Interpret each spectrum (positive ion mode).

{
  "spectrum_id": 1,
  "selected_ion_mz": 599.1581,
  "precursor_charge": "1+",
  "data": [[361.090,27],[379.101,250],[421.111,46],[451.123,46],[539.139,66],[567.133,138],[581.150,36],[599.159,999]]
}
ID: Likely formula C24H32O16 ([M+Na]+, ion C24H32NaO16+). (p = 0.89). RT 151 s.
Peaks:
  m/z 599.159 C24H32NaO16+ (precursor)
  m/z 581.150 C24H30NaO15+
  m/z 567.133 C23H28NaO15+
  m/z 421.111 C18H22NaO10+
  m/z 379.101 C16H20NaO9+
  m/z 361.090 C16H18NaO8+

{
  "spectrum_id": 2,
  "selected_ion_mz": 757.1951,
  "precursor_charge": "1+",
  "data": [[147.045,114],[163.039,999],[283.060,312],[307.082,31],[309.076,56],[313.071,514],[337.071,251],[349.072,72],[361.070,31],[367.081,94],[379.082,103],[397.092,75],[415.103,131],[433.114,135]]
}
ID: [M+H]+ of C36H36O18; a weak lead is O=C(C=Cc1ccc(O)c(O)c1)OCC1OC(OC2C(c3c(O)cc4oc(-c5ccc(O)cc5)cc(=O)c4c3O)OC(CO)C(O)C2O)C(O)C(O)C1O or something close to it. Class: Flavonoids. (p = 0.53). RT 157 s.
Ranked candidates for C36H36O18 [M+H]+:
  O=C(C=Cc1ccc(O)c(O)c1)OCC1OC(OC2C(c3c(O)cc4oc(-c5ccc(O)cc5)cc(=O)c4c3O)OC(CO)C(O)C2O)C(O)C(O)C1O 23%
  Isovitexin 7-O-(6'''-caffeoyl)-glucopyranoside, O=C(C=Cc1ccc(O)c(O)c1)OCC1OC(Oc2cc3oc(-c4ccc(O)cc4)cc(=O)c3c(O)c2C2OC(CO)C(O)C(O)C2O)C(O)C(O)C1O 8%
  something else 69%
Peaks:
  m/z 433.114 C21H21O10+
  m/z 415.103 C21H19O9+
  m/z 397.092 C21H17O8+
  m/z 379.082 C21H15O7+
  m/z 367.081 C20H15O7+
  m/z 349.072 C20H13O6+
  m/z 337.071 C19H13O6+
  m/z 313.071 C17H13O6+
  m/z 309.076 C18H13O5+
  m/z 283.060 C16H11O5+
  m/z 163.039 C9H7O3+
  m/z 147.045 C9H7O2+

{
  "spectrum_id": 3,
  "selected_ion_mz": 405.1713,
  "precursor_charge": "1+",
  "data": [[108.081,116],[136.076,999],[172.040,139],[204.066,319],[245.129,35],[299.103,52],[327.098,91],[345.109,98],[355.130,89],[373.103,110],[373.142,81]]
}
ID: Fragments with one fitting formula: 136.076 C8H10NO+, 108.081 C7H10N+. No formula scored well. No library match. RT 162 s.

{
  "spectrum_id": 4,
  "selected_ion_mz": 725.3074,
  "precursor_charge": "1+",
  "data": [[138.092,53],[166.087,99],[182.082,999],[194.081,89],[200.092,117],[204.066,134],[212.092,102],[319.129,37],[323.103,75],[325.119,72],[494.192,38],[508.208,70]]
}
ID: Fragments with one fitting formula: 166.087 C9H12NO2+, 138.092 C8H12NO+. Ranked ion formulas (unconfirmed): C41H45N2O10+ 0.19. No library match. RT 164 s.

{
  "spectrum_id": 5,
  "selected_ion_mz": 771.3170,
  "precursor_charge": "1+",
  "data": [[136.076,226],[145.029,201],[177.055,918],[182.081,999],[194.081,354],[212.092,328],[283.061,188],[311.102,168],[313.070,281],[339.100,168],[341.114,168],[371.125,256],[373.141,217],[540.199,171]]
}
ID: Fragments with one fitting formula: 136.076 C8H10NO+. No formula scored well. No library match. RT 165 s.

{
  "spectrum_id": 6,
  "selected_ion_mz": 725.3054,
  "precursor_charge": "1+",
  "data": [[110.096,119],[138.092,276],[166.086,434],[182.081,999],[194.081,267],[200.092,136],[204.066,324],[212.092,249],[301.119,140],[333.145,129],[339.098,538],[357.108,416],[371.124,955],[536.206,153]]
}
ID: Tentative composition C36H45N4O12+. Another ion of the same compound would help confirm this. (p = 0.52). RT 166 s.
Peaks:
  m/z 536.206 C33H30NO6+
  m/z 371.124 C19H19N2O6+
  m/z 357.108 C18H17N2O6+
  m/z 339.098 C18H15N2O5+
  m/z 333.145 C17H21N2O5+
  m/z 301.119 C16H17N2O4+
  m/z 212.092 C10H14NO4+
  m/z 204.066 C11H10NO3+
  m/z 200.092 C9H14NO4+
  m/z 194.081 C10H12NO3+
  m/z 182.081 C9H12NO3+
  m/z 166.086 C9H12NO2+
  m/z 138.092 C8H12NO+
  m/z 110.096 C7H12N+

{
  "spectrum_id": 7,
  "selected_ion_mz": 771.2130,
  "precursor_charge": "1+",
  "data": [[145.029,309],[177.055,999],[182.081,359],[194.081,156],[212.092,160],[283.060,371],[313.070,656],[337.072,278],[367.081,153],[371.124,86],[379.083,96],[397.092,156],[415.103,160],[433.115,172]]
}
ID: Tentative composition C37H39O18+. This scan alone may not settle the call. (p = 0.79). RT 167 s.
Peaks:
  m/z 433.115 C21H21O10+
  m/z 415.103 C21H19O9+
  m/z 397.092 C21H17O8+
  m/z 367.081 C20H15O7+
  m/z 337.072 C19H13O6+
  m/z 313.070 C17H13O6+
  m/z 283.060 C16H11O5+
  m/z 177.055 C10H9O3+
  m/z 145.029 C9H5O2+

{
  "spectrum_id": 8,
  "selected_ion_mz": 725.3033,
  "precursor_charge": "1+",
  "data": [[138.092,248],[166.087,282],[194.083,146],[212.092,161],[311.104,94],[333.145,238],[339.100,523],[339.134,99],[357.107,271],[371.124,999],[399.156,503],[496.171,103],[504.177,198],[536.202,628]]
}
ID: Fragments with one fitting formula: 166.087 C9H12NO2+, 138.092 C8H12NO+. No formula scored well. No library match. RT 172 s.

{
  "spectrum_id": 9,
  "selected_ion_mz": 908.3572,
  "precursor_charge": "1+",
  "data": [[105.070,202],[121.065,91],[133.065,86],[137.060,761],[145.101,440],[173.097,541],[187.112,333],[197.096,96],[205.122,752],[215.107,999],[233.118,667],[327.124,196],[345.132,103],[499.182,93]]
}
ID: Fragments with one fitting formula: 145.101 C11H13+, 137.060 C8H9O2+, 121.065 C8H9O+, 105.070 C8H9+. No formula scored well. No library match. RT 185 s.

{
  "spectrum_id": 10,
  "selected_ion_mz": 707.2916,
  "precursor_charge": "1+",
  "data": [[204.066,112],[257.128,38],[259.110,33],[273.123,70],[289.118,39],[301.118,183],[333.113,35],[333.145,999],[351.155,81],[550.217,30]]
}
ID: Tentative composition C36H43N4O11+. This scan alone may not settle the call. (p = 0.71). RT 186 s.
Peaks:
  m/z 351.155 C17H23N2O6+
  m/z 333.145 C17H21N2O5+
  m/z 301.118 C16H17N2O4+
  m/z 273.123 C15H17N2O3+
  m/z 204.066 C11H10NO3+

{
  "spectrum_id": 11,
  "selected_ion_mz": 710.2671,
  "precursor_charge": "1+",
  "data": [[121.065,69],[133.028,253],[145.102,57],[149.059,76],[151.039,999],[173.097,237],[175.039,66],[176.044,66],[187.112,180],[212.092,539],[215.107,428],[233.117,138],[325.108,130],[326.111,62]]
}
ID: Tentative composition C33H44NO16+. (p = 0.75). RT 193 s.
Peaks:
  m/z 325.108 C19H17O5+
  m/z 233.117 C14H17O3+
  m/z 215.107 C14H15O2+
  m/z 212.092 C10H14NO4+
  m/z 187.112 C13H15O+
  m/z 175.039 C10H7O3+
  m/z 173.097 C12H13O+
  m/z 151.039 C8H7O3+
  m/z 149.059 C9H9O2+
  m/z 145.102 C11H13+
  m/z 133.028 C8H5O2+
  m/z 121.065 C8H9O+

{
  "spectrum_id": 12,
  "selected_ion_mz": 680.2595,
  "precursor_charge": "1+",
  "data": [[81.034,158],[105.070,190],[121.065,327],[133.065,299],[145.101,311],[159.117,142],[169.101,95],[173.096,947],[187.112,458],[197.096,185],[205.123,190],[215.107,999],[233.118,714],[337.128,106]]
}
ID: Fragments with one fitting formula: 169.101 C13H13+, 159.117 C12H15+, 145.101 C11H13+, 121.065 C8H9O+, 105.070 C8H9+, 81.034 C5H5O+. Ranked ion formulas (unconfirmed): C25H46NO20+ 0.37. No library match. RT 196 s.

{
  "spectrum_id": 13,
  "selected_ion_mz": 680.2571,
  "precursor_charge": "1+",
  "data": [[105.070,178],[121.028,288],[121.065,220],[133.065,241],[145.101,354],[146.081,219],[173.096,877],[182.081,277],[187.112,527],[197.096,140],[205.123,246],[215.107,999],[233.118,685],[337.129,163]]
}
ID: Fragments with one fitting formula: 146.081 C6H12NO3+, 145.101 C11H13+, 121.065 C8H9O+, 105.070 C8H9+. Ranked ion formulas (unconfirmed): C32H42NO15+ 0.49. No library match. RT 197 s.

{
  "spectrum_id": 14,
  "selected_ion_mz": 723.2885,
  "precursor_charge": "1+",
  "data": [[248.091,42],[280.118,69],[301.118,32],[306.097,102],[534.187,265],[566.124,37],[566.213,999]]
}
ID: Ranked ion formulas (unconfirmed): C36H43N4O12+ 0.09. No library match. RT 198 s.

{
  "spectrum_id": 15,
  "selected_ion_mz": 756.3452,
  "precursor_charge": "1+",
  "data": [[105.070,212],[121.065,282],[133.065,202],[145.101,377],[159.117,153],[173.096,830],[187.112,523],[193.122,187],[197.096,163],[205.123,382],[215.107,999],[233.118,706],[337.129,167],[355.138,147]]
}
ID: Tentative composition C36H54NO16+. (p = 0.57). RT 200 s.
Peaks:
  m/z 355.138 C17H23O8+
  m/z 337.129 C17H21O7+
  m/z 233.118 C14H17O3+
  m/z 215.107 C14H15O2+
  m/z 205.123 C13H17O2+
  m/z 197.096 C14H13O+
  m/z 193.122 C12H17O2+
  m/z 187.112 C13H15O+
  m/z 173.096 C12H13O+
  m/z 159.117 C12H15+
  m/z 145.101 C11H13+
  m/z 133.065 C9H9O+
  m/z 121.065 C8H9O+
  m/z 105.070 C8H9+

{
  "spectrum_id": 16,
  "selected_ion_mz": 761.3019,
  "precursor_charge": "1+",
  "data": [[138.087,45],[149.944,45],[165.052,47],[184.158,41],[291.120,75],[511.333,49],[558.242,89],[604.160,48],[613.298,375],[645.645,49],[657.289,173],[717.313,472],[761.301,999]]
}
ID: Likely formula C36H50O16 ([M+Na]+, ion C36H50NaO16+). (p = 0.85). RT 203 s.
Peaks:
  m/z 761.301 C36H50NaO16+ (precursor)
  m/z 717.313 C35H50NaO14+
  m/z 613.298 C32H46NaO10+
  m/z 558.242 C28H39NaO10+•
  m/z 291.120 C14H20NaO5+
  m/z 165.052 C7H10NaO3+

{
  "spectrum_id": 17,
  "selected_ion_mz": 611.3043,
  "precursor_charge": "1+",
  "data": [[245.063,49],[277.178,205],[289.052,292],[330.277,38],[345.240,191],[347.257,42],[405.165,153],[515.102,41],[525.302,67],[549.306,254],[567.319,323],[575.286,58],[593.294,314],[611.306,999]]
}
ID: Likely formula C29H48O12 ([M+Na]+, ion C29H48NaO12+). Class: Prenol lipids. (p = 0.96). RT 204 s.
Peaks:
  m/z 611.306 C29H48NaO12+ (precursor)
  m/z 593.294 C29H46NaO11+
  m/z 549.306 C28H46NaO9+
  m/z 347.257 C20H36NaO3+
  m/z 345.240 C20H34NaO3+
  m/z 289.052 C9H14NaO9+
  m/z 277.178 C15H26NaO3+
  m/z 245.063 C8H14NaO7+

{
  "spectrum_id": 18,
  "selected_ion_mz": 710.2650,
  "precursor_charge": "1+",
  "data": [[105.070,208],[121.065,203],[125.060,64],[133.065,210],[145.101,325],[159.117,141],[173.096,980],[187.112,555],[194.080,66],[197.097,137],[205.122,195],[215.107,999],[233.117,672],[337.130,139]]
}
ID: Tentative composition C33H44NO16+. This scan alone may not settle the call. (p = 0.70). RT 205 s.
Peaks:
  m/z 337.130 C20H19NO4+•
  m/z 233.117 C14H17O3+
  m/z 215.107 C14H15O2+
  m/z 205.122 C13H17O2+
  m/z 197.097 C14H13O+
  m/z 187.112 C13H15O+
  m/z 173.096 C12H13O+
  m/z 159.117 C12H15+
  m/z 145.101 C11H13+
  m/z 133.065 C9H9O+
  m/z 125.060 C7H9O2+
  m/z 121.065 C8H9O+
  m/z 105.070 C8H9+

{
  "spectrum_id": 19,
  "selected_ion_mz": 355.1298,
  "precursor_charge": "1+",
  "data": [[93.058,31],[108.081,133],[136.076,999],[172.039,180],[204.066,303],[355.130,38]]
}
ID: Ranked ion formulas (unconfirmed): C19H19N2O5+ 0.79. Top candidate: [M+H]+ of C19H18N2O5. Under C19H19N2O5+: fragments: 204.066 C11H10NO3+, 172.039 C10H6NO2+, 136.076 C8H10NO+, 108.081 C7H10N+. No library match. RT 206 s.

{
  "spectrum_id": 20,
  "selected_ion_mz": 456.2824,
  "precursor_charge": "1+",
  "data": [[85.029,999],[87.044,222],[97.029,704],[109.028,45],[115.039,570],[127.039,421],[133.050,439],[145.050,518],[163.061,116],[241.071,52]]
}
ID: [M+NH4]+ of C20H38O10; a weak lead is CCCCCCCCOC1OC(COC2OC(C)C(O)C(O)C2O)C(O)C(O)C1O or something close to it. Class: Fatty Acyls. (p = 0.52). RT 206 s.
Peaks:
  m/z 241.071 C11H13O6+
  m/z 163.061 C6H11O5+
  m/z 145.050 C6H9O4+
  m/z 133.050 C5H9O4+
  m/z 127.039 C6H7O3+
  m/z 115.039 C5H7O3+
  m/z 109.028 C6H5O2+
  m/z 97.029 C5H5O2+
  m/z 87.044 C4H7O2+
  m/z 85.029 C4H5O2+

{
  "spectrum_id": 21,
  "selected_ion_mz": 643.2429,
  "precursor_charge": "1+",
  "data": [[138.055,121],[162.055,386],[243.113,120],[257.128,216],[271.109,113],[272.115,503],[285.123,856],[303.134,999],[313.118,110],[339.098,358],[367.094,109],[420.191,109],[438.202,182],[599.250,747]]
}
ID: Fragments with one fitting formula: 138.055 C7H8NO2+. No formula scored well. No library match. RT 209 s.

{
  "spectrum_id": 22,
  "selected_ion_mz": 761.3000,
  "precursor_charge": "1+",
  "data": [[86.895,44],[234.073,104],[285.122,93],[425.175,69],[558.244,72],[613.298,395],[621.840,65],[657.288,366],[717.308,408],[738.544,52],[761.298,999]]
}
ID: Likely formula C36H50O16 ([M+Na]+, ion C36H50NaO16+). (p = 0.85). RT 210 s.
Peaks:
  m/z 761.298 C36H50NaO16+ (precursor)
  m/z 717.308 C35H50NaO14+
  m/z 657.288 C33H46NaO12+
  m/z 613.298 C32H46NaO10+
  m/z 558.244 C28H39NaO10+•

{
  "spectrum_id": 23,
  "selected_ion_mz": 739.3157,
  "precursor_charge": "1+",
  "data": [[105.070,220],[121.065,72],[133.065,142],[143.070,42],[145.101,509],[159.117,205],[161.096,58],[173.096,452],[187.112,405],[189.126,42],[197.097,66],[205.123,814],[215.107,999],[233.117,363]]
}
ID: Likely formula C36H50O16 ([M+H]+, ion C36H51O16+). Another ion of the same compound would help confirm this. (p = 0.78). RT 210 s.
Peaks:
  m/z 233.117 C14H17O3+
  m/z 215.107 C14H15O2+
  m/z 205.123 C13H17O2+
  m/z 197.097 C14H13O+
  m/z 187.112 C13H15O+
  m/z 173.096 C12H13O+
  m/z 161.096 C11H13O+
  m/z 159.117 C12H15+
  m/z 145.101 C11H13+
  m/z 143.070 C7H11O3+
  m/z 133.065 C9H9O+
  m/z 121.065 C8H9O+
  m/z 105.070 C8H9+

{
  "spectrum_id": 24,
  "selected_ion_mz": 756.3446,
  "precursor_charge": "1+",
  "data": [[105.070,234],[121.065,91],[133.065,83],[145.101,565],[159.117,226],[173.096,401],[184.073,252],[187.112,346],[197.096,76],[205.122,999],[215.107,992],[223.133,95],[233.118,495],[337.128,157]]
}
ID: Tentative composition C36H54NO16+. (p = 0.57). RT 211 s.
Peaks:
  m/z 337.128 C17H21O7+
  m/z 233.118 C14H17O3+
  m/z 223.133 C13H19O3+
  m/z 215.107 C14H15O2+
  m/z 205.122 C13H17O2+
  m/z 197.096 C14H13O+
  m/z 187.112 C13H15O+
  m/z 184.073 C9H12O4+•
  m/z 173.096 C12H13O+
  m/z 159.117 C12H15+
  m/z 145.101 C11H13+
  m/z 133.065 C9H9O+
  m/z 121.065 C8H9O+
  m/z 105.070 C8H9+

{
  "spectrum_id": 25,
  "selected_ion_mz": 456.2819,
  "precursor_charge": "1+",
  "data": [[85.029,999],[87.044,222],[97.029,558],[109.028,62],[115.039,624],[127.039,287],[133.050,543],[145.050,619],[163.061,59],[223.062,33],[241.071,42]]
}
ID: [M+NH4]+ of C20H38O10; a weak lead is CCCCCCCCOC1OC(COC2OC(C)C(O)C(O)C2O)C(O)C(O)C1O or something close to it. (p = 0.52). RT 212 s.
Peaks:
  m/z 241.071 C11H13O6+
  m/z 163.061 C6H11O5+
  m/z 145.050 C6H9O4+
  m/z 133.050 C5H9O4+
  m/z 127.039 C6H7O3+
  m/z 115.039 C5H7O3+
  m/z 109.028 C6H5O2+
  m/z 97.029 C5H5O2+
  m/z 87.044 C4H7O2+
  m/z 85.029 C4H5O2+

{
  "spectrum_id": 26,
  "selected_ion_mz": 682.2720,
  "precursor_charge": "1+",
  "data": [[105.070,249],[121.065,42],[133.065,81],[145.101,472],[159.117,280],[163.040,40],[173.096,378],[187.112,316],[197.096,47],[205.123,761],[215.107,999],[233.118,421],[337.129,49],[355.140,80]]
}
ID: Ranked ion formulas (unconfirmed): C32H44NO15+ 0.82. Top candidate: [M+NH4]+ of C32H40O15. Under C32H44NO15+: assigned ions: 355.140 C17H23O8+, 337.129 C17H21O7+, 233.118 C14H17O3+, 215.107 C14H15O2+, 205.123 C13H17O2+, 197.096 C14H13O+, 187.112 C13H15O+, 173.096 C12H13O+, 163.040 C9H7O3+, 159.117 C12H15+, 145.101 C11H13+, 133.065 C9H9O+, 121.065 C8H9O+, 105.070 C8H9+. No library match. RT 212 s.

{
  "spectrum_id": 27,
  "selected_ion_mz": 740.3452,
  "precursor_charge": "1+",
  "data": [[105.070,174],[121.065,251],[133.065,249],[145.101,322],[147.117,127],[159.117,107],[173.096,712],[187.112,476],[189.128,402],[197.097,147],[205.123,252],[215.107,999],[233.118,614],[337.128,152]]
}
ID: Fragments with one fitting formula: 159.117 C12H15+, 147.117 C11H15+, 145.101 C11H13+, 121.065 C8H9O+, 105.070 C8H9+. Ranked ion formulas (unconfirmed): C43H50NO10+ 0.21. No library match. RT 213 s.

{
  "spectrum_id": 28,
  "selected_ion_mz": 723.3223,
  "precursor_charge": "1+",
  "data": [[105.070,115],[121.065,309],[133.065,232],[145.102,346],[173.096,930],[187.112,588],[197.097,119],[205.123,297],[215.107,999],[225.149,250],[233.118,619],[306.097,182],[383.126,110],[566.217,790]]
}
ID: Fragments with one fitting formula: 145.102 C11H13+, 121.065 C8H9O+, 105.070 C8H9+. No formula scored well. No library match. RT 214 s.

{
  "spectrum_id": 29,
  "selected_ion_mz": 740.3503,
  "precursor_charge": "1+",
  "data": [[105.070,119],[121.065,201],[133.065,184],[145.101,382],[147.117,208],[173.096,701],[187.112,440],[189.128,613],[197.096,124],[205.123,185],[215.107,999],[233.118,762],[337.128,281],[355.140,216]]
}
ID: Tentative composition C36H54NO15+. (p = 0.64). RT 216 s.
Peaks:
  m/z 355.140 C17H23O8+
  m/z 337.128 C17H21O7+
  m/z 233.118 C14H17O3+
  m/z 215.107 C14H15O2+
  m/z 205.123 C13H17O2+
  m/z 197.096 C14H13O+
  m/z 189.128 C13H17O+
  m/z 187.112 C13H15O+
  m/z 173.096 C12H13O+
  m/z 147.117 C11H15+
  m/z 145.101 C11H13+
  m/z 133.065 C9H9O+
  m/z 121.065 C8H9O+
  m/z 105.070 C8H9+

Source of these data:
Organism or sample type: Cucumis melo (melon)
Mass spectrometer: Q Exactive
This injection: time: 5 days; material: leaves; treatment: co-inoculation Pseudomonas chlororaphis 1606 + Bacillus subtilis 3610
Study: bacterized leaves
